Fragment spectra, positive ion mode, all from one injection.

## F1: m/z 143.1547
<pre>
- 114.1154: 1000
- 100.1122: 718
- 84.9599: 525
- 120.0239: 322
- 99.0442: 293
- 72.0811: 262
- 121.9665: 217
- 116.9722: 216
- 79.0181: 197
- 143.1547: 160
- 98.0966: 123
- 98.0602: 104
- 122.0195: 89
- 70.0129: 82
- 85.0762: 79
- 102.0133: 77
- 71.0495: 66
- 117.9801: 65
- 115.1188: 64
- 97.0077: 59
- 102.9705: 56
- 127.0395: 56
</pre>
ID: C8H19N2+; most likely C8H18N2 as [M+H]+. No structure assigned. Estimated probability 0.85. Eluted at 194 s.
Fragment ions: m/z 143.1547 C8H19N2+ (precursor); m/z 100.1122 C6H14N+ loss of C2H5N; m/z 98.0966 C6H12N+ loss of C2H7N; m/z 85.0762 C4H9N2+ loss of C4H10; m/z 72.0811 C4H10N+ loss of C4H9N

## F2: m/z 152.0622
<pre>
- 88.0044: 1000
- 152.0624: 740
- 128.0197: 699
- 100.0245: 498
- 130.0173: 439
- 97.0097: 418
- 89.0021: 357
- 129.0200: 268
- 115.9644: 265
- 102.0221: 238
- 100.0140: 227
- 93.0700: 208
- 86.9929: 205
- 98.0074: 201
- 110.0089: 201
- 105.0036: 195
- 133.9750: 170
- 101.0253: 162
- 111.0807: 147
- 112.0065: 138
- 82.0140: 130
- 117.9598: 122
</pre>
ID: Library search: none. Formula: undetermined. Eluted at 205 s.

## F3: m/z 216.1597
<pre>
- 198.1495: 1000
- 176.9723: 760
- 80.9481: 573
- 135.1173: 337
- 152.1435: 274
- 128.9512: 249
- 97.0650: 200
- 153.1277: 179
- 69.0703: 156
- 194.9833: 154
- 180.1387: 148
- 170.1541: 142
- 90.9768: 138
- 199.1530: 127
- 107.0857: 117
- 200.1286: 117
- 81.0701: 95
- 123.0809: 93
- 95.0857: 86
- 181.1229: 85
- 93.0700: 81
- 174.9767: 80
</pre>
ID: C11H22NO3+; most likely C11H21NO3 as [M+H]+. No structure assigned. Estimated probability 0.85. Eluted at 193 s.
Fragment ions: m/z 200.1286 C10H18NO3+ loss of CH4; m/z 198.1495 C11H20NO2+ loss of H2O; m/z 181.1229 C11H17O2+ loss of H2O + NH3; m/z 180.1387 C11H18NO+ loss of 2 H2O; m/z 170.1541 C10H20NO+ loss of CH2O2; m/z 153.1277 C10H17O+ loss of CH5NO2; m/z 152.1435 C10H18N+ loss of CH2O2 + H2O; m/z 135.1173 C10H15+ loss of CH7NO3; m/z 123.0809 C8H11O+ loss of C3H11NO2; m/z 107.0857 C8H11+; m/z 97.0650 C6H9O+; m/z 95.0857 C7H11+; m/z 93.0700 C7H9+; m/z 81.0701 C6H9+; m/z 69.0703 C5H9+
Possible structures for C11H21NO3 [M+H]+ (probability): 17% 11-amino-11-oxoundecanoic acid, NC(=O)CCCCCCCCCC(=O)O (in silico); 83% other

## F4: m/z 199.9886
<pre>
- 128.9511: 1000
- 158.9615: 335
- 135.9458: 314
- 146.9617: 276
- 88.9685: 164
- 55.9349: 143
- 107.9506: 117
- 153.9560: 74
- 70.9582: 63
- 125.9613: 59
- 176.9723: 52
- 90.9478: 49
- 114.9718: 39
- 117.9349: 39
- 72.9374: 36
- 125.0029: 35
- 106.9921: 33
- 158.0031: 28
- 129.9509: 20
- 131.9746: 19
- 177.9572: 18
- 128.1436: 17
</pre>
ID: Likely inorganic or metal-containing ion. Estimated probability 0.80. Eluted at 183 s.

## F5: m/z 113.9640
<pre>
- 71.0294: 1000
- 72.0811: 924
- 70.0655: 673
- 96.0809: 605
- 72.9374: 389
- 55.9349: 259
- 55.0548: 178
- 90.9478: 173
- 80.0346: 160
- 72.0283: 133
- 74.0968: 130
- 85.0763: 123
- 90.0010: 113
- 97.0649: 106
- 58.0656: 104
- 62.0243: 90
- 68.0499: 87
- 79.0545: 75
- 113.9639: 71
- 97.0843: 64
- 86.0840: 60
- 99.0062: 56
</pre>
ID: Probably not a sample metabolite as such: iron adduct ion, FeC2H4NO+. A better scan would help confirm this. Estimated probability 0.95. Eluted at 190 s.

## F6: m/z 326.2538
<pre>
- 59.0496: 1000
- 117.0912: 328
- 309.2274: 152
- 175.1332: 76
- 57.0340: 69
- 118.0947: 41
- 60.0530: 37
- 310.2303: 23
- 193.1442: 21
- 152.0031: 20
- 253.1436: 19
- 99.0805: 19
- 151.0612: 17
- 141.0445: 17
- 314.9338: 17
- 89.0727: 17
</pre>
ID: Likely PPG (5), CC(O)COC(C)COC(C)COC(C)COC(C)CO (C15H32O6, [M+NH4]+). Estimated probability 0.70. Eluted at 182 s.
Fragment ions: m/z 309.2274 C15H33O6+ loss of NH3; m/z 175.1332 C9H19O3+; m/z 117.0912 C6H13O2+; m/z 59.0496 C3H7O+; m/z 57.0340 C3H5O+
Possible structures for C15H32O6 [M+NH4]+ (probability): 70% PPG (5), CC(O)COC(C)COC(C)COC(C)COC(C)CO; 9% OCCCOCCCOCCCOCCCOCCCO; 3% CC(O)COCC(C)OC(C)COCC(C)OC(C)CO; 18% other

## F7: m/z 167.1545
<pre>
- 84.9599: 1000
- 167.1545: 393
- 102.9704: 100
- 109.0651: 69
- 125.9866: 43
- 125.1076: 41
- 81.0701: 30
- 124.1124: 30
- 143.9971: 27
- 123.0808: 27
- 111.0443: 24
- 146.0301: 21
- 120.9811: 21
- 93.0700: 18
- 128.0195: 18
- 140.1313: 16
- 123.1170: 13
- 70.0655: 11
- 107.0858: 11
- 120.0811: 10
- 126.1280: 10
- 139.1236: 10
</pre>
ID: Ion formula probably C10H19N2+. This spectrum alone may not be enough to confirm it. Some main peaks are unassigned, so the spectrum may be mixed. Eluted at 197 s.

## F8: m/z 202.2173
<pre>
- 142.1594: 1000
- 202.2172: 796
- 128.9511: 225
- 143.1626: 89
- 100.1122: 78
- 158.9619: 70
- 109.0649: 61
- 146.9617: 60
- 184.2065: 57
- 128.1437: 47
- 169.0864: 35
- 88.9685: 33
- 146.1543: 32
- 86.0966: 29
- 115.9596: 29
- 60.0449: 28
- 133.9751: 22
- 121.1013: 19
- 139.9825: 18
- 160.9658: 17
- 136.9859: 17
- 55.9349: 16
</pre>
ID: C12H28NO+; most likely C12H27NO as [M+H]+. No structure assigned. Estimated probability 0.76. Eluted at 195 s.
Fragment ions: m/z 202.2172 C12H28NO+ (precursor); m/z 184.2065 C12H26N+ loss of H2O; m/z 142.1594 C9H20N+ loss of C3H8O; m/z 128.1437 C8H18N+ loss of C4H10O; m/z 100.1122 C6H14N+
Possible structures for C12H27NO [M+H]+ (probability): 12% 4-(dibutylamino)butan-2-ol, CCCCN(CCCC)CCC(C)O (in silico); 88% other

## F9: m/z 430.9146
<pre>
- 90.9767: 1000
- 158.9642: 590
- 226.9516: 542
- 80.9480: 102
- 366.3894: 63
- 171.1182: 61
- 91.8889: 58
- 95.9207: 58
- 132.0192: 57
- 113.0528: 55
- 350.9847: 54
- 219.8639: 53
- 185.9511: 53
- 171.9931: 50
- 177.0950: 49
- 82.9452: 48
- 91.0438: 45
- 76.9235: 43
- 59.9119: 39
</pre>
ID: Probably not a sample metabolite as such: salt cluster ion, C6H6O12Na7+. Estimated probability 0.84. Eluted at 195 s.

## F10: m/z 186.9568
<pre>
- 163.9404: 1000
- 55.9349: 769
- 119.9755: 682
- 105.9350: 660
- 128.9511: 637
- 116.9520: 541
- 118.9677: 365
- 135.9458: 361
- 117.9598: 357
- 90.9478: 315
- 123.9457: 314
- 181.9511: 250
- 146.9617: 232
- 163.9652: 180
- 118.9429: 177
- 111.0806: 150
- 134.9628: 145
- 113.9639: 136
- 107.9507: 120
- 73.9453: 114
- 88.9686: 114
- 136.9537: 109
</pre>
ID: Likely inorganic or metal-containing ion. Estimated probability 0.80. Eluted at 197 s.

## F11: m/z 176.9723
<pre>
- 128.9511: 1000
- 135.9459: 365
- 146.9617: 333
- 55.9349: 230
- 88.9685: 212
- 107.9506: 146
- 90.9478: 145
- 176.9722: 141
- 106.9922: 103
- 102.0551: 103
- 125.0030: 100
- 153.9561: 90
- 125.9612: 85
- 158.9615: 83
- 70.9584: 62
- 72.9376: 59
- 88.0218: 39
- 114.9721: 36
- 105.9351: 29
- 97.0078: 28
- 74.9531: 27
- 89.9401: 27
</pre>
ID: Likely inorganic or metal-containing ion. Estimated probability 0.80. Eluted at 199 s.

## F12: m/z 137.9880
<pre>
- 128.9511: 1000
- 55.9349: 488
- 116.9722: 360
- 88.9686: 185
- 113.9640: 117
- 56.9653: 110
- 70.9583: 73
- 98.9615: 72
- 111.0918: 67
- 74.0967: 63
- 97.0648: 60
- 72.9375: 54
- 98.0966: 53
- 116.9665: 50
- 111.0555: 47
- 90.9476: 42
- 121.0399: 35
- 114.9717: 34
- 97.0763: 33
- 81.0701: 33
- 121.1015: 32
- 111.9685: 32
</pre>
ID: Likely inorganic or metal-containing ion. Estimated probability 0.80. Eluted at 204 s.

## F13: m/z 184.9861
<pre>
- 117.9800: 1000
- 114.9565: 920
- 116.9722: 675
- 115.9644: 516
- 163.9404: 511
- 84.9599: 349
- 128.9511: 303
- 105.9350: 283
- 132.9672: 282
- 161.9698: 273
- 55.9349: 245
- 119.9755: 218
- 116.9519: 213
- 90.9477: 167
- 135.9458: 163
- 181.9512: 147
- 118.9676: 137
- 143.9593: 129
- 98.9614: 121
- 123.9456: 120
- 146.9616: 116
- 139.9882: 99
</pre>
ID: Likely inorganic or metal-containing ion. Estimated probability 0.65. Eluted at 185 s.

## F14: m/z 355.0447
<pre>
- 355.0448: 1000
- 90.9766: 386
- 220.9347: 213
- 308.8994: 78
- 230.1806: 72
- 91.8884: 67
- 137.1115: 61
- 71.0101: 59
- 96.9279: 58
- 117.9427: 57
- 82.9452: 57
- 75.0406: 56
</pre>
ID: Likely inorganic or metal-containing ion. Estimated probability 0.65. Eluted at 202 s.

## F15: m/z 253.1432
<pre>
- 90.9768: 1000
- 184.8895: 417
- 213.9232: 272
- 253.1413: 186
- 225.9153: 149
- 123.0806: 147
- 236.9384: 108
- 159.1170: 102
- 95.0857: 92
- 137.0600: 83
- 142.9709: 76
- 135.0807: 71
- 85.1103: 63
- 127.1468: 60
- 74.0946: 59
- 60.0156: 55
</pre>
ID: Ion formula probably C14H21O4+. A better scan would help confirm this. Some main peaks are unassigned, so the spectrum may be mixed. Eluted at 199 s.

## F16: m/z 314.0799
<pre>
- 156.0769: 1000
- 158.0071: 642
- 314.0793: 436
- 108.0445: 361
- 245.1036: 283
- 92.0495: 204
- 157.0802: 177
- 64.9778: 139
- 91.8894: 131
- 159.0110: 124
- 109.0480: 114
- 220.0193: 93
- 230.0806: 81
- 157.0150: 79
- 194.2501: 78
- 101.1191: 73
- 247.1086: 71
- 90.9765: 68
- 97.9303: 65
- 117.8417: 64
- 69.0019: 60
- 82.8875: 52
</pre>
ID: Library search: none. Formula: undetermined. Eluted at 202 s.

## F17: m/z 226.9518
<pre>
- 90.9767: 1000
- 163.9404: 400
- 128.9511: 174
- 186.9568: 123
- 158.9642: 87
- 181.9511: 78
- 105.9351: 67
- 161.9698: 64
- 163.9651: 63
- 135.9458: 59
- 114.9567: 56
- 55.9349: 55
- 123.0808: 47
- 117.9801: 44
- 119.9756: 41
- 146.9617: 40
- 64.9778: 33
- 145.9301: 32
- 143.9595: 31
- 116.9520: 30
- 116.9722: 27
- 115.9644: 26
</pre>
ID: Likely inorganic or metal-containing ion. Estimated probability 0.80. Eluted at 189 s.

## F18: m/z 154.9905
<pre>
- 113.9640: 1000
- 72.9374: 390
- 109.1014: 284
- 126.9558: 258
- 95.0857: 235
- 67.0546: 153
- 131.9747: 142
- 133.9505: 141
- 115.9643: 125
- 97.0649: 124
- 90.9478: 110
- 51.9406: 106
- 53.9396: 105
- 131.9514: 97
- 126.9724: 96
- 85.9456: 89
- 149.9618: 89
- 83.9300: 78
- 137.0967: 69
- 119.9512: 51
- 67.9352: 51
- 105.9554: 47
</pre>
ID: Likely inorganic or metal-containing ion. Estimated probability 0.80. Eluted at 191 s.

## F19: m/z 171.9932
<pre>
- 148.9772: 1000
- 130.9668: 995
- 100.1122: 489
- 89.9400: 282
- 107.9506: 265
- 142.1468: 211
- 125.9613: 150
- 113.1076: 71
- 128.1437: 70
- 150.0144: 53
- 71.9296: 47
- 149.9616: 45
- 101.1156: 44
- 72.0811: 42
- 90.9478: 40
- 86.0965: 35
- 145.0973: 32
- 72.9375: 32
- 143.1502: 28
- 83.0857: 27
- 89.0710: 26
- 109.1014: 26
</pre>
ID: Likely inorganic or metal-containing ion. Estimated probability 0.80. Eluted at 197 s.

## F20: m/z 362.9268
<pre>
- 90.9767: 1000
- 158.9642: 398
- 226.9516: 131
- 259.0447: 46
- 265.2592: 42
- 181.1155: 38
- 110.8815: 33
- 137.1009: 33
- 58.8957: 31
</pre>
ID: Probably not a sample metabolite as such: salt cluster ion, C5H5O10Na6+. Estimated probability 0.94. Eluted at 196 s.

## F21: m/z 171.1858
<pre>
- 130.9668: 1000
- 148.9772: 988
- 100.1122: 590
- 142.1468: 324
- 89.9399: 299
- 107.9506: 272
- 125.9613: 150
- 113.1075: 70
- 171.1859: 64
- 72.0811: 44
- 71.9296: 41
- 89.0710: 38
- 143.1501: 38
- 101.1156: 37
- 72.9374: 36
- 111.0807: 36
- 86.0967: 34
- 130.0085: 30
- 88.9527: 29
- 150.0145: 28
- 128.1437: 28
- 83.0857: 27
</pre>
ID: Composition C10H23N2+; not identified further. A better scan would help confirm this. Some main peaks are unassigned, so the spectrum may be mixed. Eluted at 202 s.

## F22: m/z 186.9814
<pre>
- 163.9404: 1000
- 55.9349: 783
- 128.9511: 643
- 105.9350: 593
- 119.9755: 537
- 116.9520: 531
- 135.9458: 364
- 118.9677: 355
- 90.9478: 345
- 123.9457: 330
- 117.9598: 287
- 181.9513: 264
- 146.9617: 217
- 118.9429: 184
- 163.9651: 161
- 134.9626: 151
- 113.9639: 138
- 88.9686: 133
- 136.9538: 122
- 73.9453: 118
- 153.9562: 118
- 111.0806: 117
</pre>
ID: Likely inorganic or metal-containing ion. Estimated probability 0.80. Eluted at 196 s.

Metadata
Instrument: Q Exactive
Study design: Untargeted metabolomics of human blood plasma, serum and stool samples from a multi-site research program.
Run type: blank
Dataset: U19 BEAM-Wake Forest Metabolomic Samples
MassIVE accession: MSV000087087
